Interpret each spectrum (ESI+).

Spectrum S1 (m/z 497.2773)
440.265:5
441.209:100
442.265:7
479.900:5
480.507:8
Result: The ion is C28H43NaO4P+. Another ion of the same compound would help confirm this. Some main peaks are unassigned, so the spectrum may be mixed. Retention 83.3 min.

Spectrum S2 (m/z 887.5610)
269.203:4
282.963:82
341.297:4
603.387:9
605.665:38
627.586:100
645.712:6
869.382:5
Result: Tentatively the lipid PI 38:4 (C47H83O13P, [M+H]+). This scan alone may not settle the call. Retention 83.6 min.

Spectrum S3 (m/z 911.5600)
282.946:33 C4H5NaO11P+
629.682:21
649.578:10
650.507:8
651.558:100
669.664:7
Result: Tentatively the lipid PI 38:3 (C47H85O13P, [M+Na]+). This scan alone may not settle the call. Retention 84.4 min.

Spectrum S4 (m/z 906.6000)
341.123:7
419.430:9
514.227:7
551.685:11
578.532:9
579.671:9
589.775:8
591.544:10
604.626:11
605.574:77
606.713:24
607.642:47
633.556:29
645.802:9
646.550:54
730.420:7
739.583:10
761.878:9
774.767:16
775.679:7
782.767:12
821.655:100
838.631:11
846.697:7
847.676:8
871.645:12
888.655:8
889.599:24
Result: Tentative composition C47H89NO13P+. Another ion of the same compound would help confirm this. Retention 83.5 min.

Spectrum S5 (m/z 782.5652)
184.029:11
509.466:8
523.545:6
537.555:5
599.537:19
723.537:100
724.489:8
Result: Tentative composition C44H81NO8P+. This scan alone may not settle the call. Retention 83.2 min.

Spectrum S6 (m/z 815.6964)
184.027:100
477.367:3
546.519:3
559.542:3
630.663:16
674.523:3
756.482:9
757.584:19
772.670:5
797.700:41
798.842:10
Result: Tentative composition C47H96N2O6P+. Retention 82.8 min.

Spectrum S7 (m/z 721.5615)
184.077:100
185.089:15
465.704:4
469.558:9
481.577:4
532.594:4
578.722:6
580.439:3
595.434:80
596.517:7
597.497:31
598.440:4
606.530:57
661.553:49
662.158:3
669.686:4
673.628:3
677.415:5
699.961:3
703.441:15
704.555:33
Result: Tentative composition C42H78N2O5P+. This scan alone may not settle the call. Retention 83.5 min.

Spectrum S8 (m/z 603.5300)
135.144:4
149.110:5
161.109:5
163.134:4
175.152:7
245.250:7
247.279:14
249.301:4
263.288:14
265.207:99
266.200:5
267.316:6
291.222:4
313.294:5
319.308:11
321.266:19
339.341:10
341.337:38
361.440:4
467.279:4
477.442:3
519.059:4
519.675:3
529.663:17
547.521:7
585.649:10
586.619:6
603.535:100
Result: Tentative composition C39H71O4+. This scan alone may not settle the call. Some main peaks are unassigned, so the spectrum may be mixed. Retention 82.7 min.

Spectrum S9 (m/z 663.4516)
383.139:19 C22H24O4P+
439.202:63 C26H32O4P+
495.264:100 C30H40O4P+
551.328:19 C34H48O4P+
Result: Likely Tris(2,4-di-tert-butylphenyl)phosphate, CC(C)(C)c1ccc(OP(=O)(Oc2ccc(C(C)(C)C)cc2C(C)(C)C)Oc2ccc(C(C)(C)C)cc2C(C)(C)C)c(C(C)(C)C)c1 or a close isomer (C42H63O4P, [M+H]+). Retention 84.7 min.
Candidates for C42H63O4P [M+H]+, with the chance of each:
  Tris(2,4-di-tert-butylphenyl)phosphate, CC(C)(C)c1ccc(OP(=O)(Oc2ccc(C(C)(C)C)cc2C(C)(C)C)Oc2ccc(C(C)(C)C)cc2C(C)(C)C)c(C(C)(C)C)c1 (0.43)
  tris(3,5-ditert-butylphenyl) phosphate, CC(C)(C)c1cc(OP(=O)(Oc2cc(C(C)(C)C)cc(C(C)(C)C)c2)Oc2cc(C(C)(C)C)cc(C(C)(C)C)c2)cc(C(C)(C)C)c1 (0.03)
  not listed (0.54)

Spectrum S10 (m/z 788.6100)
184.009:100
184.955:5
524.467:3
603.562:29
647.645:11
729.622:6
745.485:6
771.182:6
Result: Tentative composition C44H87NO8P+. This scan alone may not settle the call. Retention 83.3 min.

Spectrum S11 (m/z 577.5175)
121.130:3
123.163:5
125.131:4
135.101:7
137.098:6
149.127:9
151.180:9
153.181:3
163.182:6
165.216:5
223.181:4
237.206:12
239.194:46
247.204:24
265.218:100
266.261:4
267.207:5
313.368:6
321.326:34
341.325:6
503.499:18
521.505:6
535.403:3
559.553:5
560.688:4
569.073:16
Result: Tentative composition C37H69O4+. This scan alone may not settle the call. Retention 83.6 min.

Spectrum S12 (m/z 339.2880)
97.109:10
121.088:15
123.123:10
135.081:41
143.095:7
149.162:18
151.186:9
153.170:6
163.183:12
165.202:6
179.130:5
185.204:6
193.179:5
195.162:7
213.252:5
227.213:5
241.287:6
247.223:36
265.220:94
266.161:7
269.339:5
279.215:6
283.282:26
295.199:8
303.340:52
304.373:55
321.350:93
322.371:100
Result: The ion is C21H39O3+. This scan alone may not settle the call. Some main peaks are unassigned, so the spectrum may be mixed. Retention 84.2 min.

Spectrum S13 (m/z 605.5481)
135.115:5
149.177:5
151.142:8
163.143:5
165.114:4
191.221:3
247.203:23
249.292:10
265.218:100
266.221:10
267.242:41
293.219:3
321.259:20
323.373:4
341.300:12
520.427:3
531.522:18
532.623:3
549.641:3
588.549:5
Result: Tentative composition C39H73O4+. Retention 82.9 min.

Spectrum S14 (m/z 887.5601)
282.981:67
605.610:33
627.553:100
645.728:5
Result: Tentative composition C47H84O13P+. This scan alone may not settle the call. Retention 84.7 min.

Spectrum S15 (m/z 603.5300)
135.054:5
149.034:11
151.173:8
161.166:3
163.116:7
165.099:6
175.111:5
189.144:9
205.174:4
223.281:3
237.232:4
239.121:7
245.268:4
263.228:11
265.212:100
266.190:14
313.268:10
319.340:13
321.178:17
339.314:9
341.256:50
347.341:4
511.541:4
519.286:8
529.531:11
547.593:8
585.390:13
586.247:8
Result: Tentative composition C39H71O4+. This scan alone may not settle the call. Some main peaks are unassigned, so the spectrum may be mixed. Retention 83.8 min.

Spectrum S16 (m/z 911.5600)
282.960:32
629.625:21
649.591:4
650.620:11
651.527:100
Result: The ion is C47H85NaO13P+. This scan alone may not settle the call. Retention 83.4 min.

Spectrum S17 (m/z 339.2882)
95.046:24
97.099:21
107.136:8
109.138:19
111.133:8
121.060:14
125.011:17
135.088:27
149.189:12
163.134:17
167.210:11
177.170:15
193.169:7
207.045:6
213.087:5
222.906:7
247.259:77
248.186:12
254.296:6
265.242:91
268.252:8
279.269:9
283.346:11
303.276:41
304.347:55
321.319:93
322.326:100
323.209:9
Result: The ion is C21H39O3+. This scan alone may not settle the call. Some main peaks are unassigned, so the spectrum may be mixed. Retention 83.1 min.

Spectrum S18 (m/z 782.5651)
184.022:10
509.495:5
523.482:4
537.486:8 C34H65O4+
599.558:19 C37H75O5+
723.517:100 C41H74NO7P+•
724.509:12
Result: Tentatively the lipid PC 36:4 (C44H80NO8P, [M+H]+). This scan alone may not settle the call. Retention 84.2 min.

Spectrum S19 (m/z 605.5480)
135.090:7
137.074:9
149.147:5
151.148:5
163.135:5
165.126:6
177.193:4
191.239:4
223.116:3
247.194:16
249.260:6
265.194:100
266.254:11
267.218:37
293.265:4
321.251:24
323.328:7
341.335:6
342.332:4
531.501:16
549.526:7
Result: The ion is C39H73O4+. This scan alone may not settle the call. Retention 83.9 min.

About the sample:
Species: Homo sapiens
MS platform: LTQ Orbitrap Velos
Preparation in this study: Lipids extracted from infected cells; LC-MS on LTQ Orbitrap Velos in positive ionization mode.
Material: cells
Treatment: icSARS-CoV infection
Dose: MOI 5
Time: 36 h post-infection
Strain: 2B4
Method: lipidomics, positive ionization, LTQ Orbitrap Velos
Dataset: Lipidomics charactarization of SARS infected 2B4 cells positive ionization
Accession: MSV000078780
